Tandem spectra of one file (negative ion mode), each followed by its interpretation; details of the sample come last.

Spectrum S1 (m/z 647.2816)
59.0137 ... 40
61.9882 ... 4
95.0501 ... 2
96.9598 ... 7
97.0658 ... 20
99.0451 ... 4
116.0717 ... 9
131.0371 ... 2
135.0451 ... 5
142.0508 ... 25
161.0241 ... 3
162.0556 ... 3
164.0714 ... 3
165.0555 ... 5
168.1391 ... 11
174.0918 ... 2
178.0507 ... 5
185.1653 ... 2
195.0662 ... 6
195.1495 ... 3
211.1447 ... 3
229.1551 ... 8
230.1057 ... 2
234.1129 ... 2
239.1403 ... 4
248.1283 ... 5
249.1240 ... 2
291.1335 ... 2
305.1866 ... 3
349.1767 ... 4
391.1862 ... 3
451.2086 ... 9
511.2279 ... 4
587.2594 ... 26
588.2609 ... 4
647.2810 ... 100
By mass alone: 142.0508 C6H8NO3-, 116.0717 C5H10NO2-, 99.0451 C5H7O2-, 97.0658 C6H9O-, 95.0501 C6H7O-, 59.0137 C2H3O2-. Energy setting: 27.5.

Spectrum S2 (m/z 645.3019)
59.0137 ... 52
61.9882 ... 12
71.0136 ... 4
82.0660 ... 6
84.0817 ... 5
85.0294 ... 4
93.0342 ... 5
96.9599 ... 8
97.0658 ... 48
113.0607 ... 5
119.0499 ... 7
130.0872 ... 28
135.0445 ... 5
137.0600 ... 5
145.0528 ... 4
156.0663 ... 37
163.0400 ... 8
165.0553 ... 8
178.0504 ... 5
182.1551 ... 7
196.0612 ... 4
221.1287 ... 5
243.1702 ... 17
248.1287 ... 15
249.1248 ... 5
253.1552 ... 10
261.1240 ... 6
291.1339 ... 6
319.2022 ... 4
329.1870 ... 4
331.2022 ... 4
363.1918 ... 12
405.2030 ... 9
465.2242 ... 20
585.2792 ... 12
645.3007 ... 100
By mass alone: 145.0528 C7H5N4-, 130.0872 C6H12NO2-, 113.0607 C6H9O2-, 97.0658 C6H9O-, 85.0294 C4H5O2-, 84.0817 C5H10N-, 82.0660 C5H8N-, 71.0136 C3H3O2-, 59.0137 C2H3O2-. Energy setting: 27.5.

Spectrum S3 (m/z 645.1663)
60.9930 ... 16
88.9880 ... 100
Tentative formulas, best first: C32H29N4O9S- 0.14. Energy setting: 27.5.

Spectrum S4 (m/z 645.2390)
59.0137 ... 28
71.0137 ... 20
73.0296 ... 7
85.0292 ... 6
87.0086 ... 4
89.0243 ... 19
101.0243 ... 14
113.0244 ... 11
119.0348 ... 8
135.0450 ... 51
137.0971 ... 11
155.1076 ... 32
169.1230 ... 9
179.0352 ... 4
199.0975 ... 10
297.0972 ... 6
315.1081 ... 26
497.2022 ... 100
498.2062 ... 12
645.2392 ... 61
Tentative formulas, best first: C34H37N4O7S- 0.09. By mass alone: 137.0971 C9H13O-, 113.0244 C5H5O3-, 101.0243 C4H5O3-, 89.0243 C3H5O3-, 85.0292 C4H5O2-, 73.0296 C3H5O2-, 71.0137 C3H3O2-, 59.0137 C2H3O2-. Energy setting: 27.5.

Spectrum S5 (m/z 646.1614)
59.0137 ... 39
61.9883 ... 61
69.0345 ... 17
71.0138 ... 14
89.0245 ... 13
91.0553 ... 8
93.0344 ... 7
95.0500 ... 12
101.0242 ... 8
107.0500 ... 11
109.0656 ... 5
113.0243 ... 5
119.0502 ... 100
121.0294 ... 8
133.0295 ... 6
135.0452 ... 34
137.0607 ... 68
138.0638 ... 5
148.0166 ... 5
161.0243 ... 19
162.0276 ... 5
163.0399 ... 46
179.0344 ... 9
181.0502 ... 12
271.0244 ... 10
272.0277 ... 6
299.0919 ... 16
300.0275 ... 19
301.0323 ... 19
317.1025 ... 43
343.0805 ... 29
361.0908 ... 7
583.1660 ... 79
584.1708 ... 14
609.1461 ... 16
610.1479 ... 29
By mass alone: 119.0502 C8H7O-, 107.0500 C7H7O-, 101.0242 C4H5O3-, 95.0500 C6H7O-, 93.0344 C6H5O-, 91.0553 C7H7-, 89.0245 C3H5O3-, 71.0138 C3H3O2-, 69.0345 C4H5O-, 59.0137 C2H3O2-. Energy setting: 27.5.

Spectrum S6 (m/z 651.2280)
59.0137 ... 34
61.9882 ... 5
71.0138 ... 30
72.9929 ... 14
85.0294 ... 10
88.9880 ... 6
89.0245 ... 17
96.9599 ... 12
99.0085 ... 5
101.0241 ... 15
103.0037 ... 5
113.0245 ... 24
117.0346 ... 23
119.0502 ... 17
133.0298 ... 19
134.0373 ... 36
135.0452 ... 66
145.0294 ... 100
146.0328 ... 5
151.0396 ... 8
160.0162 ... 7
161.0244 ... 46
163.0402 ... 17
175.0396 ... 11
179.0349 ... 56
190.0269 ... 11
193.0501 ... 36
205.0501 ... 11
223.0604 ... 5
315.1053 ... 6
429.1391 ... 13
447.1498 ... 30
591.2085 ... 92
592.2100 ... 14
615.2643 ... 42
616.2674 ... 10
Neutral losses: C2H4O2 to 591.2085. By mass alone: 113.0245 C5H5O3-, 103.0037 C3H3O4-, 101.0241 C4H5O3-, 99.0085 C4H3O3-, 89.0245 C3H5O3-, 85.0294 C4H5O2-, 72.9929 C2HO3-, 71.0138 C3H3O2-, 59.0137 C2H3O2-. Energy setting: 27.5.

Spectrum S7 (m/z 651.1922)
55.0187 ... 4 C3H3O-
57.0345 ... 5 C3H5O-
59.0137 ... 21 C2H3O2-
71.0138 ... 23 C3H3O2-
72.9930 ... 44 C2HO3-
73.0293 ... 4 C3H5O2-
85.0294 ... 11 C4H5O2-
89.0245 ... 9 C3H5O3-
96.9601 ... 18
97.0296 ... 4 C5H5O2-
101.0244 ... 9 C4H5O3-
113.0245 ... 10 C5H5O3-
137.0243 ... 3 C7H5O3-
146.0368 ... 4
147.0455 ... 5 C9H7O2-
159.0448 ... 8 C10H7O2-
161.0244 ... 5 C9H5O3-
237.0551 ... 7
255.0665 ... 7 C15H11O4-
265.0500 ... 7
283.0609 ... 33 C16H11O5-
284.0646 ... 4
297.0764 ... 6
298.0842 ... 30
313.1078 ... 58
314.1118 ... 5
331.1183 ... 6
357.0977 ... 7 C19H17O7-
369.1342 ... 7 C21H21O6-
381.1341 ... 6 C22H21O6-
475.1613 ... 5 C24H27O10-
493.1710 ... 17
561.1609 ... 4 C27H29O13- (C3H6O3 lost)
591.1700 ... 5
607.2026 ... 13
651.1922 ... 100 C30H35O16- (precursor)
Ion C30H35O16-, likely [M-H]- of C30H36O16; structure open. Energy setting: 27.5.

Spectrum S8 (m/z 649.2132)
59.0137 ... 9 C2H3O2-
71.0138 ... 7 C3H3O2-
96.9600 ... 5
113.0244 ... 6 C5H5O3-
117.0346 ... 31 C8H5O-
119.0501 ... 13 C8H7O-
133.0294 ... 12 C8H5O2-
135.0451 ... 13 C8H7O2-
145.0293 ... 100 C9H5O2-
153.0554 ... 4 C8H9O3-
161.0242 ... 38 C9H5O3-
163.0399 ... 10 C9H7O3-
503.1768 ... 16 C22H31O13-
649.2130 ... 46 C31H37O15- (precursor)
Ion formula probably C31H37O15-. Energy setting: 27.5.

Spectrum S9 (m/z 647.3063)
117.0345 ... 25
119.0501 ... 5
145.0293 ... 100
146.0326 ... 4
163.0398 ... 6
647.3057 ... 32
By mass alone: 119.0501 C8H7O-, 117.0345 C8H5O-. Energy setting: 27.5.

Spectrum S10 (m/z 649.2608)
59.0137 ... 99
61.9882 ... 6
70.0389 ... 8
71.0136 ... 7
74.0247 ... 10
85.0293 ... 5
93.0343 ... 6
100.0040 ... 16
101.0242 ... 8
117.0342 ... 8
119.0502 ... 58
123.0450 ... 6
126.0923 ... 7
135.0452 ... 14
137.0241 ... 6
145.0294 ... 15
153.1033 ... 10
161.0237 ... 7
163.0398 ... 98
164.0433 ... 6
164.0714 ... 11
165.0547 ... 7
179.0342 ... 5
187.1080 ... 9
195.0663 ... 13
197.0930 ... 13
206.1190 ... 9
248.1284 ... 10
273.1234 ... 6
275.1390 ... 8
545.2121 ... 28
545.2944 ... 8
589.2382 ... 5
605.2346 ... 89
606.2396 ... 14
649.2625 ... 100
By mass alone: 153.1033 C8H13N2O-, 126.0923 C7H12NO-, 123.0450 C7H7O2-, 119.0502 C8H7O-, 101.0242 C4H5O3-, 100.0040 C3H2NO3-, 93.0343 C6H5O-, 85.0293 C4H5O2-, 74.0247 C2H4NO2-, 71.0136 C3H3O2-, 59.0137 C2H3O2-. Energy setting: 27.5.

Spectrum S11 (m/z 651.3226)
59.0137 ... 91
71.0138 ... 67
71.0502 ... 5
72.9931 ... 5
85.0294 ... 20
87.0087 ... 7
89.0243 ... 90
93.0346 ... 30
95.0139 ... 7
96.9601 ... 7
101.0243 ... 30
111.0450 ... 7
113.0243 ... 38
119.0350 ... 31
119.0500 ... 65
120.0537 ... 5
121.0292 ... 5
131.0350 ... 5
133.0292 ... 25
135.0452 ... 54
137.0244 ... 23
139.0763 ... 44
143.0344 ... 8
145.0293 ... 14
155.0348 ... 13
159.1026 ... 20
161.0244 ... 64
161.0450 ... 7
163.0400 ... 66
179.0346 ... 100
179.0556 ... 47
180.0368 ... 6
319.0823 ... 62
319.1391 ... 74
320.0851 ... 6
By mass alone: 159.1026 C8H15O3-, 137.0244 C7H5O3-, 113.0243 C5H5O3-, 111.0450 C6H7O2-, 101.0243 C4H5O3-, 95.0139 C5H3O2-, 93.0346 C6H5O-, 89.0243 C3H5O3-, 87.0087 C3H3O3-, 85.0294 C4H5O2-, 71.0138 C3H3O2-, 59.0137 C2H3O2-. Energy setting: 27.5.

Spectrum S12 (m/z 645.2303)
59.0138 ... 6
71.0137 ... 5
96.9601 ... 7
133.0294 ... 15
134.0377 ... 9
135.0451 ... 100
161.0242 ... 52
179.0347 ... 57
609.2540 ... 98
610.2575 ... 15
Neutral losses: HCl to 609.2540. By mass alone: 59.0138 C2H3O2-. Energy setting: 27.5.

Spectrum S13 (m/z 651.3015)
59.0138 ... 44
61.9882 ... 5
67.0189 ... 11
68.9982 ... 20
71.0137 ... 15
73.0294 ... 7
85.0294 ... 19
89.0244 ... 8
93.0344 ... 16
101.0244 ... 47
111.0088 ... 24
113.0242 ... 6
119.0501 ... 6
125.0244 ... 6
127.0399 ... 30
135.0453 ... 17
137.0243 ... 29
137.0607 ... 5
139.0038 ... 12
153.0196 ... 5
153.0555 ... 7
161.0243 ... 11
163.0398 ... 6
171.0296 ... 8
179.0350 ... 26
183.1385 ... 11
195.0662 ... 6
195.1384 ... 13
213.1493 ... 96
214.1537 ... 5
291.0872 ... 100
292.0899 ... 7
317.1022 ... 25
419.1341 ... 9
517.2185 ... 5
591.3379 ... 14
By mass alone: 137.0243 C7H5O3-, 127.0399 C6H7O3-, 125.0244 C6H5O3-, 119.0501 C8H7O-, 113.0242 C5H5O3-, 111.0088 C5H3O3-, 101.0244 C4H5O3-, 93.0344 C6H5O-, 89.0244 C3H5O3-, 85.0294 C4H5O2-, 73.0294 C3H5O2-, 71.0137 C3H3O2-, 67.0189 C4H3O-, 59.0138 C2H3O2-. Energy setting: 27.5.

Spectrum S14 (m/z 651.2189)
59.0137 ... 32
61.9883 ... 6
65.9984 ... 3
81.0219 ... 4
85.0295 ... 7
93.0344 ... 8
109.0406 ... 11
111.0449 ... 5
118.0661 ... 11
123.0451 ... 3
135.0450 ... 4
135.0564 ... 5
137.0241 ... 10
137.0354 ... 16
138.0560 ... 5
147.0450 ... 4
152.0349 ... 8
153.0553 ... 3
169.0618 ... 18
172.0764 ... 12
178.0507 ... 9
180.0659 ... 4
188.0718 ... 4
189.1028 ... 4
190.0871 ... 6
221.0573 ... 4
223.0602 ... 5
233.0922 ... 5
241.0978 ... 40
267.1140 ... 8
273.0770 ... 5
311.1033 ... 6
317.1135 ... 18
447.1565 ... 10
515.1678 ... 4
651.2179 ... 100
Tentative formulas, best first: C26H32FN8O11- 0.89. If C26H32FN8O11-: main product ions: 317.1135 C9H14FN8O4-, 311.1033 C10H12FN8O3-, 273.0770 C15H13O5-, 221.0573 C10H9N2O4-, 188.0718 C11H10NO2-, 169.0618 C7H9N2O3-, 152.0349 C7H6NO3-, 147.0450 C9H7O2-, 138.0560 C7H8NO2-, 137.0354 C6H5N2O2-, 137.0241 C7H5O3-, 135.0564 C7H7N2O-, 135.0450 C8H7O2-, 123.0451 C7H7O2-, 118.0661 C8H8N-, 111.0449 C6H7O2-, 109.0406 C5H5N2O-, 93.0344 C6H5O-, 85.0295 C4H5O2-, 65.9984 C3NO-, 59.0137 C2H3O2-. Energy setting: 27.5.

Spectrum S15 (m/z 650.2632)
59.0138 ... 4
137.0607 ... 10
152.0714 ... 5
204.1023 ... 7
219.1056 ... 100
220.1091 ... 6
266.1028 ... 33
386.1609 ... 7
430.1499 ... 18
Not annotated. Energy setting: 27.5.

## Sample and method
Organism listed for the study: Osmanthus fragrans
Acquired on: Q Exactive
Study: Reference metabolome of Osmanthus fragrans, several tissues, redundant spectra removed
